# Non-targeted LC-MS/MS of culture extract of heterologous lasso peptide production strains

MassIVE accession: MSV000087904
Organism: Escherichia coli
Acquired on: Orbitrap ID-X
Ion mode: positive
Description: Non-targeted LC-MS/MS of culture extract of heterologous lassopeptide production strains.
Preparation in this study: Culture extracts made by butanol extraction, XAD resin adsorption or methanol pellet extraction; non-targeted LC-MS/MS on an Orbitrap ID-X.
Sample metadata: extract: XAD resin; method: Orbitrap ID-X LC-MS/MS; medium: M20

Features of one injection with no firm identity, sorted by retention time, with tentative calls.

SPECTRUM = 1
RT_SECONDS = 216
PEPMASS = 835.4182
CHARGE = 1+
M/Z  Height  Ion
171.0763  8  C7H11N2O3+
428.2151  11
437.2043  7
575.3118  8
614.3643  9
658.3866  9
676.3641  8
720.3911  28
818.3948  7
835.4171  100  precursor
$$$$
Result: Ion C36H60N8NaO13+, likely [M+Na]+ of C36H60N8O13; structure open. Another ion of the same compound would help confirm this. Estimated probability 0.89.

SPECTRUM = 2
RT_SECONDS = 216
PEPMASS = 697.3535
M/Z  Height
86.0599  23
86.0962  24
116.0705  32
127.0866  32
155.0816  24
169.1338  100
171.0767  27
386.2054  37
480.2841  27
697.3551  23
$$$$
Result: Small ions: 171.0767 C7H11N2O3+, 169.1338 C9H17N2O+, 155.0816 C7H11N2O2+, 127.0866 C6H11N2O+, 116.0705 C5H10NO2+, 86.0962 C5H12N+, 86.0599 C4H8NO+. No confident formula. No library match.

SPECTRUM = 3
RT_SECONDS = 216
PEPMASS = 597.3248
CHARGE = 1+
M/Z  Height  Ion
86.0964  42  C5H12N+
129.1023  13  C6H13N2O+
183.1495  100  C10H19N2O+
211.1444  44  C11H19N2O2+
215.1397  19  C10H19N2O3+
217.1189  13
286.1408  15  C12H20N3O5+
288.1196  13  C11H18N3O6+
294.1818  23  C15H24N3O3+
312.1927  69  C15H26N3O4+
$$$$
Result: Ion formula probably C27H45N6O9+. Another ion of the same compound would help confirm this. Estimated probability 0.67.

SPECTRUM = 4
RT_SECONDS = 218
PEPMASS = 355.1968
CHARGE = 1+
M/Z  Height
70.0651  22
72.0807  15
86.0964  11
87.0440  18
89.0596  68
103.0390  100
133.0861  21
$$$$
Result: Small ions: 103.0390 C4H7O3+, 89.0596 C4H9O2+, 87.0440 C4H7O2+, 86.0964 C5H12N+, 72.0807 C4H10N+, 70.0651 C4H8N+. No confident formula. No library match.

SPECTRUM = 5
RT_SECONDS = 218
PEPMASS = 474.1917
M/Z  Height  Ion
70.0651  73  C4H8N+
154.0500  20  C7H8NO3+
183.1496  11  C10H19N2O+
229.1552  100  C11H21N2O3+
246.0436  9  C9H12NO5S+
$$$$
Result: Ion formula probably C20H32N3O8S+. Estimated probability 0.85.

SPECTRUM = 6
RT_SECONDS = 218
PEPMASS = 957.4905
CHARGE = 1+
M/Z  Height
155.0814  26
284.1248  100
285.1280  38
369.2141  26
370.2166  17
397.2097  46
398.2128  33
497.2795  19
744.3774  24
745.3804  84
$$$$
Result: Small ions: 155.0814 C7H11N2O2+. No confident formula. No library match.

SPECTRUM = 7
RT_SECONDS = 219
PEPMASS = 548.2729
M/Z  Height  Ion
72.0809  5  C4H10N+
86.0965  8  C5H12N+
136.0760  13  C8H10NO+
183.1497  53  C10H19N2O+
189.1237  9  C8H17N2O3+
199.1082  5  C9H15N2O3+
211.1447  31  C11H19N2O2+
227.1032  10  C10H15N2O4+
235.1449  14  C13H19N2O2+
286.1771  100  C13H24N3O4+
$$$$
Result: Ion C26H38N5O8+, likely [M+H]+ of C26H37N5O8; structure open. Estimated probability 0.75.

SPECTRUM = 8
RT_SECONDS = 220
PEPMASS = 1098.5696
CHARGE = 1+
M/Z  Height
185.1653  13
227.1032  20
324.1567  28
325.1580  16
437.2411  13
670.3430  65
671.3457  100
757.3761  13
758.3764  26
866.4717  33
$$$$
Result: No confident formula. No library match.

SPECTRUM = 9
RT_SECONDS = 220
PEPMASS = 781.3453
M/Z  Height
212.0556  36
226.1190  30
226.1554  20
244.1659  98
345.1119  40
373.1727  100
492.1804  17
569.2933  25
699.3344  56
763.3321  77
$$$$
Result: Losses from the precursor: H2O to 763.3321. No confident formula. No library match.

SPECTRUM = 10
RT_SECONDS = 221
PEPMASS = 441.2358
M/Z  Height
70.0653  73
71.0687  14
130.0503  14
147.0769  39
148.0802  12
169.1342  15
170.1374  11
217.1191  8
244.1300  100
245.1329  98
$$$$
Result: Small ions: 169.1342 C9H17N2O+, 147.0769 C5H11N2O3+, 130.0503 C5H8NO3+, 70.0653 C4H8N+. No confident formula. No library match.

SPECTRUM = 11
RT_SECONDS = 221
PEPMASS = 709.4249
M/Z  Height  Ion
86.0978  7
169.1365  18
185.1682  8
197.1320  8  C15H17+
213.1639  8  C16H21+
226.1230  22  C15H16NO+
284.1301  11  C20H16N2+•
301.1569  100  C20H19N3+•
310.2188  9  C10H28N7O4+
497.2818  21  C21H37N8O6+
$$$$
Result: Ion C33H57N8O9+, likely [M+H]+ of C33H56N8O9; structure open. Class: Polypeptides. Estimated probability 0.83.

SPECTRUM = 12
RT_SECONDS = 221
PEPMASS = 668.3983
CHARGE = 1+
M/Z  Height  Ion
86.0963  49  C5H12N+
98.0600  27  C5H8NO+
183.1496  76  C10H19N2O+
211.1447  60  C11H19N2O2+
248.1247  40
308.1981  45
421.2830  19  C24H39NO5+•
458.2621  42  C20H36N5O7+
555.3153  100
668.3978  45  precursor
$$$$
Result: Tentatively CCC(C)C(N)C(=O)N1CCCC1C(=O)N1CCCC1C(=O)NC(CC(C)C)C(=O)NC(C(=O)NC(CCC(N)=O)C(=O)O)C(C)O or a related isomer (C31H53N7O9, [M+H]+). Class: Polypeptides. Estimated probability 0.52.
Chance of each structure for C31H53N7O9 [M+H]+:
  CCC(C)C(N)C(=O)N1CCCC1C(=O)N1CCCC1C(=O)NC(CC(C)C)C(=O)NC(C(=O)NC(CCC(N)=O)C(=O)O)C(C)O, p=0.24
  something else, p=0.76

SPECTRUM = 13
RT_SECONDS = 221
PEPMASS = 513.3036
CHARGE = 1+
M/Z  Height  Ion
70.0652  46  C4H8N+
72.0808  39  C4H10N+
86.0965  7  C5H12N+
155.0818  6  C7H11N2O2+
156.0771  17  C6H10N3O2+
158.0927  23  C6H12N3O2+
186.0878  16  C7H12N3O3+
226.1194  8  C10H16N3O3+
229.1553  100  C11H21N2O3+
285.1567  23  C12H21N4O4+
$$$$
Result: Ion formula probably C23H41N6O7+. Estimated probability 0.59.

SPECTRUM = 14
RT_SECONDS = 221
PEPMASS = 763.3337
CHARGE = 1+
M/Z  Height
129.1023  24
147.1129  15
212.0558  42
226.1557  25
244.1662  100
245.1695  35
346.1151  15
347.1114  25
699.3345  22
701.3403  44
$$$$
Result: Small ions: 147.1129 C6H15N2O2+, 129.1023 C6H13N2O+. No confident formula. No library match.

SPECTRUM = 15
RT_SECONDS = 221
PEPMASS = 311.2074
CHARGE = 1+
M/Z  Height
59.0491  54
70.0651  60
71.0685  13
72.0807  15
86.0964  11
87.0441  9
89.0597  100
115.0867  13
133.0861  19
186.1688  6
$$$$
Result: Small ions: 115.0867 C5H11N2O+, 89.0597 C4H9O2+, 87.0441 C4H7O2+, 86.0964 C5H12N+, 72.0807 C4H10N+, 70.0651 C4H8N+, 59.0491 C3H7O+. No confident formula. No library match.

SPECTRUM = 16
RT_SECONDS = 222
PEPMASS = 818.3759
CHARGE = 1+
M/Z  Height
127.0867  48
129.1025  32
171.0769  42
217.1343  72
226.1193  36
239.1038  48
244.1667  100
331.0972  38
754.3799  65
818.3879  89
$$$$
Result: Small ions: 171.0769 C7H11N2O3+, 129.1025 C6H13N2O+, 127.0867 C6H11N2O+. No confident formula. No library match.

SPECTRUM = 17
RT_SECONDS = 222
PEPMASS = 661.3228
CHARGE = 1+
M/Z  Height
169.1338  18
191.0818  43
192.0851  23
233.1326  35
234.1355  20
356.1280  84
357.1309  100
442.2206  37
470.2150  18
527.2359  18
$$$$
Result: Small ions: 169.1338 C9H17N2O+. No confident formula. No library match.

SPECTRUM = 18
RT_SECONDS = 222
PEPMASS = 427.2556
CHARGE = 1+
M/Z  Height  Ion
70.0653  90  C4H8N+
86.0966  17  C5H12N+
127.0869  27  C6H11N2O+
128.1073  36  C7H14NO+
139.1233  43  C8H15N2+
167.1183  20  C9H15N2O+
185.1290  16  C9H17N2O2+
195.1133  41  C10H15N2O2+
213.1239  16  C10H17N2O3+
215.1396  100  C10H19N2O3+
$$$$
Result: Ion C20H35N4O6+, likely [M+H]+ of C20H34N4O6; structure open. Estimated probability 0.88.
Chance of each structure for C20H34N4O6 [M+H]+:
  CC(=O)NC(CC(C)C)C(=O)NCC(=O)N1CCCC1C(=O)NC(C(=O)O)C(C)C (in silico), p=0.12
  something else, p=0.88

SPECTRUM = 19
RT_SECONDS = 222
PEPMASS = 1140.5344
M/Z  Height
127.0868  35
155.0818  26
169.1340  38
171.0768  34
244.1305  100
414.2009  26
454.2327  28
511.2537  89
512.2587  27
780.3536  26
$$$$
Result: Small ions: 171.0768 C7H11N2O3+, 169.1340 C9H17N2O+, 155.0818 C7H11N2O2+, 127.0868 C6H11N2O+. No confident formula. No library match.

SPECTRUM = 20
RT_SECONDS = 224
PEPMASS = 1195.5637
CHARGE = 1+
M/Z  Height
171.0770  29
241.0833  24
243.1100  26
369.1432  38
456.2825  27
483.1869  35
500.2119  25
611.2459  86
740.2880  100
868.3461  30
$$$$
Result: Small ions: 171.0770 C7H11N2O3+. No confident formula. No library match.

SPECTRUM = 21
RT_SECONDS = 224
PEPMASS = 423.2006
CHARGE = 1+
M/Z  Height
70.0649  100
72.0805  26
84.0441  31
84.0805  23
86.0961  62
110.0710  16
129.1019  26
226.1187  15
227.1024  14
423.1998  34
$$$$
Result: Small ions: 129.1019 C6H13N2O+, 110.0710 C5H8N3+, 86.0961 C5H12N+, 84.0805 C5H10N+, 84.0441 C4H6NO+, 72.0805 C4H10N+, 70.0649 C4H8N+. No confident formula. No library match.

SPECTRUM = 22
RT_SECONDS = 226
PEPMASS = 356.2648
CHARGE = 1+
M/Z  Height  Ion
70.0651  5
87.0441  6  C4H7O2+
89.0597  100  C4H9O2+
101.0598  4  C5H9O2+
103.0754  10  C5H11O2+
133.0861  43
147.1019  11  C7H15O3+
177.1127  6  C8H17O4+
311.2083  6
$$$$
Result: Ion formula probably C16H38NO7+. Class: Organooxygen compounds. Estimated probability 0.70.

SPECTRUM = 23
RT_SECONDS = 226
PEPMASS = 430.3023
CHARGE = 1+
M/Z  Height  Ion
87.0443  7  C4H7O2+
89.0599  100  C4H9O2+
133.0863  58
177.1128  12  C8H17O4+
239.1499  5  C10H23O6+
385.2448  7  C17H37O9+
$$$$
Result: Ion formula probably C19H44NO9+. Estimated probability 0.68.
Chance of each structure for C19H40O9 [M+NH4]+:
  CC(C)OCCOCCOCCOCCOCCOCCOCCOCCO, p=0.12
  CCCOCCOCCOCCOCCOCCOCCOCCOCCO, p=0.04
  something else, p=0.84

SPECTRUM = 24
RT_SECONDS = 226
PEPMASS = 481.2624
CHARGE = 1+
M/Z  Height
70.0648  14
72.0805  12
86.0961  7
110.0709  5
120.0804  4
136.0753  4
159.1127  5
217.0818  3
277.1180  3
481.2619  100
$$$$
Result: Small ions: 159.1127 C7H15N2O2+, 120.0804 C8H10N+, 110.0709 C5H8N3+, 86.0961 C5H12N+, 72.0805 C4H10N+, 70.0648 C4H8N+. No confident formula. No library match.

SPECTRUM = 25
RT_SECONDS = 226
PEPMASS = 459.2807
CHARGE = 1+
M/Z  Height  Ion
70.0656  30  C4H8N+
72.0812  12  C4H10N+
86.0970  16  C5H12N+
87.0447  7  C4H7O2+
89.0603  100  C4H9O2+
133.0870  46
158.1189  5
177.1140  7  C9H13N4+
215.1416  7
243.1361  5
$$$$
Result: Ion formula probably C21H39N4O7+. A better scan would help confirm this. Estimated probability 0.64.

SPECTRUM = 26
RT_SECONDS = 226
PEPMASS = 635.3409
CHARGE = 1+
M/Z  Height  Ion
196.0608  26  C9H10NO4+
217.1172  20
217.1342  94  C13H17N2O+
218.1221  20
245.1291  52  C14H17N2O2+
259.0753  24  C18H11O2+
277.0862  29  C18H13O3+
314.1718  100  C14H24N3O5+
315.1749  85  C23H23O+
360.1924  45  C19H26N3O4+
$$$$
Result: Ion C30H47N6O9+, likely [M+H]+ of C30H46N6O9; structure open. A better scan would help confirm this. Estimated probability 0.86.
Chance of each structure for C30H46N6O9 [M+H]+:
  CC(C)CC(NC(=O)C1CCCN1C(=O)C1CCC(=O)N1)C(=O)N1CCCC1C(=O)N1CCCC1C(=O)NC(C(=O)O)C(C)O (in silico), p=0.11
  something else, p=0.89

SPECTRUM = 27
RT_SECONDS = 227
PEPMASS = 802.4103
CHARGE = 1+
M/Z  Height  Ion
110.0712  100  C5H8N3+
169.1337  64  C9H17N2O+
235.1194  55  C11H15N4O2+
253.1299  43  C11H17N4O3+
338.1351  35
409.2096  35
437.2041  51
659.3507  15  C31H47N8O8+
687.3460  45  C32H47N8O9+
802.4086  87  precursor
$$$$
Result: Ion C37H56N9O11+, likely [M+H]+ of C37H55N9O11; structure open. Estimated probability 0.87.

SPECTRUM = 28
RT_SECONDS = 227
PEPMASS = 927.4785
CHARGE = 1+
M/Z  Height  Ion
155.0815  21  C7H11N2O2+
284.1248  100
369.2137  29
397.2093  56
496.2768  26
610.3195  15
625.3188  15
709.3866  12
714.3660  80
927.4741  19  precursor
$$$$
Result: Ion formula probably C40H67N10O15+. Estimated probability 0.65.

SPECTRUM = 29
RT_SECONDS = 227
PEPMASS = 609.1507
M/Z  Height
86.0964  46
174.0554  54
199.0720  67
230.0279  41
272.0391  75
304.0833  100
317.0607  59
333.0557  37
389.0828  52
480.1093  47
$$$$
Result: Small ions: 86.0964 C5H12N+. No confident formula. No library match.

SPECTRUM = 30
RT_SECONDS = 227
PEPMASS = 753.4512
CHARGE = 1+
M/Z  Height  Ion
169.1337  18  C9H17N2O+
185.1650  7  C10H21N2O+
197.1287  9  C10H17N2O2+
213.1602  7  C11H21N2O2+
226.1191  36  C10H16N3O3+
310.2132  11  C16H28N3O3+
327.1667  10
328.1508  7
345.1770  100
541.2973  25  C24H41N6O8+
$$$$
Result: Ion C35H61N8O10+, likely [M+H]+ of C35H60N8O10; structure open. Estimated probability 0.80.
Chance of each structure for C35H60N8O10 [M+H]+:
  CC(C)CC(NC(=O)C(N)C(C)C)C(=O)N1CCCC1C(=O)NC(C(=O)N1CCCC1C(=O)NC(CCC(N)=O)C(=O)NC(C(=O)O)C(C)O)C(C)C (in silico), p=0.06
  CCC(C)C(NC(=O)C(N)C(C)C)C(=O)N1CCCC1C(=O)NC(C(=O)N1CCCC1C(=O)NC(CCC(N)=O)C(=O)NC(C(=O)O)C(C)O)C(C)C (in silico), p=0.04
  something else, p=0.90
